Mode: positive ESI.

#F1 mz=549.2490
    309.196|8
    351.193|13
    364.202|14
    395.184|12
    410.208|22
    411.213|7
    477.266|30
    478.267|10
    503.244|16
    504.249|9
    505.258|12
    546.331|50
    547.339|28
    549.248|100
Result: Ion formula probably C33H33N4O4+. Confidence 0.51. RT 925 s.
Peaks:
  m/z 309.196 C20H25N2O+
  m/z 364.202 C22H26N3O2+
  m/z 410.208 C23H28N3O4+
  m/z 477.266 C31H33N4O+
  m/z 503.244 C32H31N4O2+
  m/z 504.249 C32H32N4O2+•
  m/z 505.258 C32H33N4O2+
  m/z 549.248 C33H33N4O4+ (precursor)

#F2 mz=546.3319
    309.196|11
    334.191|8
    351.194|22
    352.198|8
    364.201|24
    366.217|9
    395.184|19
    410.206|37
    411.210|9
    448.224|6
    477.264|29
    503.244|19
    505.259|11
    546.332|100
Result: No confident formula. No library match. RT 925 s.

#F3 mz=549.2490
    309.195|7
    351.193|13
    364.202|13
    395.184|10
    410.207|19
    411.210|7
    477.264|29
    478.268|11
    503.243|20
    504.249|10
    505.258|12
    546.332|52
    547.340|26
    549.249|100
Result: Ion formula probably C33H33N4O4+. Confidence 0.51. RT 927 s.
Peaks:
  m/z 309.195 C20H25N2O+
  m/z 364.202 C22H26N3O2+
  m/z 410.207 C23H28N3O4+
  m/z 477.264 C31H33N4O+
  m/z 503.243 C32H31N4O2+
  m/z 505.258 C32H33N4O2+
  m/z 549.249 C33H33N4O4+ (precursor)

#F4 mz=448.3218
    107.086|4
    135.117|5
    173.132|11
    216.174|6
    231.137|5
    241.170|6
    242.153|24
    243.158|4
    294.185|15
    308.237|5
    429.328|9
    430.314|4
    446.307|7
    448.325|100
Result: Low-mass fragments fit 173.132 C13H17+, 107.086 C8H11+. Ranked ion formulas (unconfirmed): C30H42NO2+ (71% of fragment height). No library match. RT 927 s.

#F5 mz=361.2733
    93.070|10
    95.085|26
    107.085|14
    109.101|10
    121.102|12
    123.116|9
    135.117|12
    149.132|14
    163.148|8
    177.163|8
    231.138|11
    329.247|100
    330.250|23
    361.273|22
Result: Ion formula probably C23H37O3+. Confidence 0.65. RT 928 s.
Peaks:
  m/z 93.070 C7H9+
  m/z 95.085 C7H11+
  m/z 107.085 C8H11+
  m/z 109.101 C8H13+
  m/z 123.116 C9H15+
  m/z 149.132 C11H17+
  m/z 163.148 C12H19+
  m/z 177.163 C13H21+
  m/z 231.138 C15H19O2+
  m/z 329.247 C22H33O2+
  m/z 361.273 C23H37O3+ (precursor)
Ranked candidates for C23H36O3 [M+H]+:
  CCC(C=CC(C)C1CCC2C3=CC(=O)OC3(OC)CCC21C)C(C)C: 0.28
  something else: 0.72

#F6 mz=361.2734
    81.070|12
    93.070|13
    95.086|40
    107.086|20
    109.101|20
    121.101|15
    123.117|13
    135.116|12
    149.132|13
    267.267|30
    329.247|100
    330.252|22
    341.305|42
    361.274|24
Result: Ion formula probably C23H37O3+. Confidence 0.65. RT 932 s.
Peaks:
  m/z 81.070 C6H9+
  m/z 93.070 C7H9+
  m/z 95.086 C7H11+
  m/z 107.086 C8H11+
  m/z 109.101 C8H13+
  m/z 123.117 C9H15+
  m/z 149.132 C11H17+
  m/z 329.247 C22H33O2+
  m/z 361.274 C23H37O3+ (precursor)
Ranked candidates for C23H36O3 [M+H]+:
  CCC(C=CC(C)C1CCC2C3=CC(=O)OC3(OC)CCC21C)C(C)C: 0.28
  something else: 0.72

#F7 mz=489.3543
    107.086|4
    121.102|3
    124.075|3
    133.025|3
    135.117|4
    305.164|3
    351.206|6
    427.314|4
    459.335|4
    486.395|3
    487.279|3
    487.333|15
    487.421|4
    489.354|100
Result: Low-mass fragments fit 107.086 C8H11+. No confident formula. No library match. RT 932 s.

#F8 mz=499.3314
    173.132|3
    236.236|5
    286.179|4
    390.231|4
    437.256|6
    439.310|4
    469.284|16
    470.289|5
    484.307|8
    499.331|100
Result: Precursor loses C2H4O2 to 439.310. Ranked ion formulas (unconfirmed): C33H43N2O2+ (90% of fragment height). The first would be C33H42N2O2 as [M+H]+. Under C33H43N2O2+: fragment formulas: 469.284 C31H37N2O2+, 439.310 C31H39N2+, 437.256 C30H33N2O+, 286.179 C18H24NO2+, 236.236 C16H30N+, 173.132 C13H17+. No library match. RT 934 s.

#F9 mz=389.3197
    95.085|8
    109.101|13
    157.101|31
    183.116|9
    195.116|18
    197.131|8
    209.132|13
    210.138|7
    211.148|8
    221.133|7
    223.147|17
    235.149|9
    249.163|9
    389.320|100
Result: Ion formula probably C29H41+. This ion alone may not settle the call. Confidence 0.69. RT 936 s.
Peaks:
  m/z 95.085 C7H11+
  m/z 109.101 C8H13+
  m/z 157.101 C12H13+
  m/z 183.116 C14H15+
  m/z 195.116 C15H15+
  m/z 209.132 C16H17+
  m/z 211.148 C16H19+
  m/z 223.147 C17H19+
  m/z 249.163 C19H21+
  m/z 389.320 C29H41+ (precursor)

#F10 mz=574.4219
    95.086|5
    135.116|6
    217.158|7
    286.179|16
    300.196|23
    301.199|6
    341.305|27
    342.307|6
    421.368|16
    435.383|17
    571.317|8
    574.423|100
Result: Low-mass fragments fit 95.086 C7H11+. No confident formula. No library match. RT 936 s.

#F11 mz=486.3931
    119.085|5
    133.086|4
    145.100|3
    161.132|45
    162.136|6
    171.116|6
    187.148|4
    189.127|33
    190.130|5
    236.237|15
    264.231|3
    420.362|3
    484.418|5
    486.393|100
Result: Ion formula probably C31H52NO3+. Confidence 0.65. RT 938 s.
Peaks:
  m/z 119.085 C9H11+
  m/z 145.100 C11H13+
  m/z 161.132 C12H17+
  m/z 171.116 C13H15+
  m/z 187.148 C14H19+
  m/z 189.127 C13H17O+
  m/z 236.237 C16H30N+
  m/z 264.231 C17H30NO+
  m/z 420.362 C30H46N+
  m/z 486.393 C31H52NO3+ (precursor)

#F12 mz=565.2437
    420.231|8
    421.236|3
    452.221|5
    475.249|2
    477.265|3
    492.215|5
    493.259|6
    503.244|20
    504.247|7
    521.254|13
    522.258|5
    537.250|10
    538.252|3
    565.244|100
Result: Precursor loses CO to 537.250, CO2 to 521.254. No confident formula. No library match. RT 938 s.

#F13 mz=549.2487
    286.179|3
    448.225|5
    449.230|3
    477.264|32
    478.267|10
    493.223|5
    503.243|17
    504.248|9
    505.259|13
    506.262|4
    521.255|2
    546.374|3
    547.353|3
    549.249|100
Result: C33H33N4O4+; most likely C33H32N4O4 as [M+H]+. No structure assigned. Likely class: Tetrapyrroles and derivatives. Confidence 0.80. RT 941 s.
Peaks:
  m/z 286.179 C18H24NO2+
  m/z 448.225 C31H30NO2+
  m/z 477.264 C31H33N4O+
  m/z 493.223 C30H29N4O3+
  m/z 503.243 C32H31N4O2+
  m/z 505.259 C32H33N4O2+
  m/z 521.255 C32H33N4O3+
  m/z 549.249 C33H33N4O4+ (precursor)
Ranked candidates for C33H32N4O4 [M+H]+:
  C=Cc1c(C)c2cc3nc4c5c6nc(cc7[nH]c(cc1[nH]2)c(C)c7CC)C(C)=C6C(=O)OC5(O)C(=O)CCC4C3C: 0.10
  C=CC1=C(C)c2cc3[nH]c(c4c5[nH]c(cc6nc(cc1n2)C(C)=C6CC)c(C)c5C(=O)OC4=O)C(CCC=O)C3C (in silico): 0.09
  something else: 0.81

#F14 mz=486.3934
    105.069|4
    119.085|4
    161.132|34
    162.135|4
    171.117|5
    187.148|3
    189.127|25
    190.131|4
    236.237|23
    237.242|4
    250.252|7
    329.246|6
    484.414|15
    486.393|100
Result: Ion formula probably C31H52NO3+. Confidence 0.65. RT 941 s.
Peaks:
  m/z 105.069 C8H9+
  m/z 119.085 C9H11+
  m/z 161.132 C12H17+
  m/z 171.117 C13H15+
  m/z 187.148 C14H19+
  m/z 189.127 C13H17O+
  m/z 236.237 C16H30N+
  m/z 250.252 C17H32N+
  m/z 329.246 C22H33O2+
  m/z 486.393 C31H52NO3+ (precursor)

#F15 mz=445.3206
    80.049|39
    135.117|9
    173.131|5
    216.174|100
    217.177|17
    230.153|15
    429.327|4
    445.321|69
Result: C30H41N2O+; most likely C30H40N2O as [M+H]+. No structure assigned. Likely class: Prenol lipids. Confidence 0.79. RT 941 s.
Peaks:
  m/z 80.049 C5H6N+
  m/z 173.131 C13H17+
  m/z 216.174 C15H22N+
  m/z 230.153 C15H20NO+
  m/z 445.321 C30H41N2O+ (precursor)

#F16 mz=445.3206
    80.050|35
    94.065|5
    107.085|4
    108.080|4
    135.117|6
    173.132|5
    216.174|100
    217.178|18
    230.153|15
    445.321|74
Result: C30H41N2O+; most likely C30H40N2O as [M+H]+. No structure assigned. Likely class: Prenol lipids. Confidence 0.79. RT 943 s.
Peaks:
  m/z 80.050 C5H6N+
  m/z 94.065 C6H8N+
  m/z 107.085 C8H11+
  m/z 108.080 C7H10N+
  m/z 173.132 C13H17+
  m/z 216.174 C15H22N+
  m/z 230.153 C15H20NO+
  m/z 445.321 C30H41N2O+ (precursor)

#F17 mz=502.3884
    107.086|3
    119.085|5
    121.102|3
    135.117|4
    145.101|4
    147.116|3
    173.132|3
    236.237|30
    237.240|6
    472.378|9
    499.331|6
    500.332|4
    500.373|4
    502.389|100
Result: Ion formula probably C31H52NO4+. Confidence 0.65. RT 943 s.
Peaks:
  m/z 107.086 C8H11+
  m/z 119.085 C9H11+
  m/z 145.101 C11H13+
  m/z 173.132 C13H17+
  m/z 236.237 C16H30N+
  m/z 472.378 C30H50NO3+
  m/z 502.389 C31H52NO4+ (precursor)

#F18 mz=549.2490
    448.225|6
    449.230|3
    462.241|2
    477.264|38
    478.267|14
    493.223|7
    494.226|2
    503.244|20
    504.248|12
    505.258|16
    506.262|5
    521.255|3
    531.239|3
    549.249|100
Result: Tentatively C=Cc1c(C)c2cc3nc4c5c6nc(cc7[nH]c(cc1[nH]2)c(C)c7CC)C(C)=C6C(=O)OC5(O)C(=O)CCC4C3C or a related isomer (C33H32N4O4, [M+H]+). Likely class: Tetrapyrroles and derivatives. Confidence 0.50. RT 944 s.
Peaks:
  m/z 448.225 C31H30NO2+
  m/z 462.241 C32H32NO2+
  m/z 477.264 C31H33N4O+
  m/z 493.223 C30H29N4O3+
  m/z 503.244 C32H31N4O2+
  m/z 505.258 C32H33N4O2+
  m/z 521.255 C32H33N4O3+
  m/z 531.239 C33H31N4O3+
  m/z 549.249 C33H33N4O4+ (precursor)
Ranked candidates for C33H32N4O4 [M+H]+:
  C=Cc1c(C)c2cc3nc4c5c6nc(cc7[nH]c(cc1[nH]2)c(C)c7CC)C(C)=C6C(=O)OC5(O)C(=O)CCC4C3C: 0.35
  C=CC1=C(C)c2cc3[nH]c(c4c5[nH]c(cc6nc(cc1n2)C(C)=C6CC)c(C)c5C(=O)OC4=O)C(CCC=O)C3C (in silico): 0.04
  something else: 0.61

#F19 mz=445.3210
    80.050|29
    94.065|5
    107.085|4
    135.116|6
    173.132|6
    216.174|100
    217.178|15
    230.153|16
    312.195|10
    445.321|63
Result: C30H41N2O+; most likely C30H40N2O as [M+H]+. No structure assigned. Likely class: Prenol lipids. Confidence 0.79. RT 944 s.
Peaks:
  m/z 80.050 C5H6N+
  m/z 94.065 C6H8N+
  m/z 107.085 C8H11+
  m/z 173.132 C13H17+
  m/z 216.174 C15H22N+
  m/z 230.153 C15H20NO+
  m/z 445.321 C30H41N2O+ (precursor)

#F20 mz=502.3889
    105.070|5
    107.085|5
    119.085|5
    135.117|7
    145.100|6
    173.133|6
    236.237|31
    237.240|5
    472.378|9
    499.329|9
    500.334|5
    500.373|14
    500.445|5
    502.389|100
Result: Ion formula probably C31H52NO4+. Confidence 0.65. RT 944 s.
Peaks:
  m/z 105.070 C8H9+
  m/z 107.085 C8H11+
  m/z 119.085 C9H11+
  m/z 145.100 C11H13+
  m/z 173.133 C13H17+
  m/z 236.237 C16H30N+
  m/z 472.378 C30H50NO3+
  m/z 502.389 C31H52NO4+ (precursor)

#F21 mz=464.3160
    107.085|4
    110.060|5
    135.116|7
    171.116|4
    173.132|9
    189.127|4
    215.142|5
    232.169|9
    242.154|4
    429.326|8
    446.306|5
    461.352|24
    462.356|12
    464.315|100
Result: C30H42NO3+; most likely C30H41NO3 as [M+H]+. No structure assigned. Confidence 0.87. RT 944 s.
Peaks:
  m/z 107.085 C8H11+
  m/z 110.060 C6H8NO+
  m/z 171.116 C13H15+
  m/z 173.132 C13H17+
  m/z 189.127 C13H17O+
  m/z 215.142 C15H19O+
  m/z 232.169 C15H22NO+
  m/z 242.154 C16H20NO+
  m/z 446.306 C30H40NO2+
  m/z 464.315 C30H42NO3+ (precursor)

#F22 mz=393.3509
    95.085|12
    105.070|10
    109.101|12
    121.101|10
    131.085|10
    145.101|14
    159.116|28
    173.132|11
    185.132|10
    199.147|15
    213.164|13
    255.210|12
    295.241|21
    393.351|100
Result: Ion formula probably C29H45+. Confidence 0.88. RT 947 s.
Peaks:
  m/z 95.085 C7H11+
  m/z 105.070 C8H9+
  m/z 109.101 C8H13+
  m/z 131.085 C10H11+
  m/z 145.101 C11H13+
  m/z 159.116 C12H15+
  m/z 173.132 C13H17+
  m/z 185.132 C14H17+
  m/z 199.147 C15H19+
  m/z 213.164 C16H21+
  m/z 255.210 C19H27+
  m/z 295.241 C22H31+
  m/z 393.351 C29H45+ (precursor)

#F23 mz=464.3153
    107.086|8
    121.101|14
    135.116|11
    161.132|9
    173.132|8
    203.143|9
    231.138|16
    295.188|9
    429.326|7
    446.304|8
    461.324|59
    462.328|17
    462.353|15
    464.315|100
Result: Ion formula probably C30H42NO3+. RT 948 s.

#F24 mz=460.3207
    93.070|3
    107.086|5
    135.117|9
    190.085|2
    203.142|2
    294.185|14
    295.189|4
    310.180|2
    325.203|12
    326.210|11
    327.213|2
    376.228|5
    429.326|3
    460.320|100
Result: C31H42NO2+; most likely C31H41NO2 as [M+H]+. No structure assigned. Confidence 0.78. RT 948 s.
Peaks:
  m/z 93.070 C7H9+
  m/z 107.086 C8H11+
  m/z 190.085 C11H12NO2+
  m/z 203.142 C14H19O+
  m/z 294.185 C20H24NO+
  m/z 310.180 C20H24NO2+
  m/z 325.203 C21H27NO2+•
  m/z 326.210 C21H28NO2+
  m/z 376.228 C25H30NO2+
  m/z 460.320 C31H42NO2+ (precursor)

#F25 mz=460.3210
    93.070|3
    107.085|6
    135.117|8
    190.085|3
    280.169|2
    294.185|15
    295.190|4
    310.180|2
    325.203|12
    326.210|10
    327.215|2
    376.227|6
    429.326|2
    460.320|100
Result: C31H42NO2+; most likely C31H41NO2 as [M+H]+. No structure assigned. Confidence 0.79. RT 949 s.
Peaks:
  m/z 93.070 C7H9+
  m/z 107.085 C8H11+
  m/z 190.085 C11H12NO2+
  m/z 280.169 C19H22NO+
  m/z 294.185 C20H24NO+
  m/z 310.180 C20H24NO2+
  m/z 325.203 C21H27NO2+•
  m/z 326.210 C21H28NO2+
  m/z 376.227 C25H30NO2+
  m/z 460.320 C31H42NO2+ (precursor)

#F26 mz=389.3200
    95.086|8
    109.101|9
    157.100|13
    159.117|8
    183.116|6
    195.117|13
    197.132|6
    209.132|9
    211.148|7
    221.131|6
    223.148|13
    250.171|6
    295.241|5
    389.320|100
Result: Ion formula probably C29H41+. Possibly formed in the source. Confidence 0.52. RT 949 s.
Peaks:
  m/z 95.086 C7H11+
  m/z 109.101 C8H13+
  m/z 157.100 C12H13+
  m/z 159.117 C12H15+
  m/z 183.116 C14H15+
  m/z 195.117 C15H15+
  m/z 197.132 C15H17+
  m/z 209.132 C16H17+
  m/z 211.148 C16H19+
  m/z 221.131 C17H17+
  m/z 223.148 C17H19+
  m/z 250.171 C19H22+•
  m/z 295.241 C22H31+
  m/z 389.320 C29H41+ (precursor)

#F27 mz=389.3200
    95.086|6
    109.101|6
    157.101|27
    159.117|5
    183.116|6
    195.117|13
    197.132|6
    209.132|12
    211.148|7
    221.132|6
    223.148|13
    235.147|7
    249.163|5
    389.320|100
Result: Ion formula probably C29H41+. Possibly formed in the source. Confidence 0.61. RT 952 s.
Peaks:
  m/z 95.086 C7H11+
  m/z 109.101 C8H13+
  m/z 157.101 C12H13+
  m/z 159.117 C12H15+
  m/z 183.116 C14H15+
  m/z 195.117 C15H15+
  m/z 197.132 C15H17+
  m/z 209.132 C16H17+
  m/z 211.148 C16H19+
  m/z 221.132 C17H17+
  m/z 223.148 C17H19+
  m/z 235.147 C18H19+
  m/z 249.163 C19H21+
  m/z 389.320 C29H41+ (precursor)

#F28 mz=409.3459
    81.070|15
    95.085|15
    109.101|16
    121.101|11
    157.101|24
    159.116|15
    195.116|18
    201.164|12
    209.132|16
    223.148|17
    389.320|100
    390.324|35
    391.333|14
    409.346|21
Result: Ion formula probably C29H45O+. A better scan would help confirm this. Confidence 0.71. RT 952 s.
Peaks:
  m/z 81.070 C6H9+
  m/z 95.085 C7H11+
  m/z 109.101 C8H13+
  m/z 157.101 C12H13+
  m/z 159.116 C12H15+
  m/z 195.116 C15H15+
  m/z 201.164 C15H21+
  m/z 209.132 C16H17+
  m/z 223.148 C17H19+
  m/z 391.333 C29H43+
  m/z 409.346 C29H45O+ (precursor)

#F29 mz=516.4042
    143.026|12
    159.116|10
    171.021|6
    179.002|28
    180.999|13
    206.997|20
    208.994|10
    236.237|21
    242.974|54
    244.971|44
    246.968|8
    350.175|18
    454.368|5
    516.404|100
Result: Low-mass fragments fit 159.116 C12H15+. No confident formula. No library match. RT 953 s.

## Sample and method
Organism: Dysidea (sponge)
This injection: method: C18 reversed phase, positive ESI, Bruker ImpactII Qq-TOF; material: frozen sponge tissue; extract: dichloromethane-methanol (1:1); setting: Solomon Islands
Title: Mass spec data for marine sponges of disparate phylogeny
Keywords: Marine sponge, Natural products
Repository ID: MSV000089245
